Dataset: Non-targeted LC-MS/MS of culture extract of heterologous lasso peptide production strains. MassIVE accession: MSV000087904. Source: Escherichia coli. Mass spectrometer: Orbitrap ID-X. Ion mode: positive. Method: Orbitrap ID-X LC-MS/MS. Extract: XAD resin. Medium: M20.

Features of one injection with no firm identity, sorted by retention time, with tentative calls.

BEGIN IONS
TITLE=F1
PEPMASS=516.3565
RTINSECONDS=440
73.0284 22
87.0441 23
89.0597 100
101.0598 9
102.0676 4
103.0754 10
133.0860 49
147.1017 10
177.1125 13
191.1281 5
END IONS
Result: Tentative composition C24H54NO8S+. The call may need more than this one scan. Confidence 0.63.
Fragment ions: 191.1281 C9H19O4+ | 177.1125 C8H17O4+ | 147.1017 C7H15O3+ | 103.0754 C5H11O2+ | 101.0598 C5H9O2+ | 89.0597 C4H9O2+ | 87.0441 C4H7O2+ | 73.0284 C3H5O2+

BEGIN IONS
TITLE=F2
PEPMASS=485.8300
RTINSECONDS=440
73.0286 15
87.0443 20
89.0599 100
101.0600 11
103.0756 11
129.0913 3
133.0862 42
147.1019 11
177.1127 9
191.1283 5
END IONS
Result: By mass alone: 147.1019 C7H15O3+, 103.0756 C5H11O2+, 101.0600 C5H9O2+, 89.0599 C4H9O2+, 87.0443 C4H7O2+, 73.0286 C3H5O2+. Commonly read as 89.0599 (polyethylene glycol unit), though other structures fit.

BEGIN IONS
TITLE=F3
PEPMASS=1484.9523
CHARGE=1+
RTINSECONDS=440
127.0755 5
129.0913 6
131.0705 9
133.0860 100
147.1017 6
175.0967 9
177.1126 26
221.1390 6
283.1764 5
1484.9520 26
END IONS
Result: By mass alone: 147.1017 C7H15O3+, 131.0705 C6H11O3+, 129.0913 C7H13O2+, 127.0755 C7H11O2+.
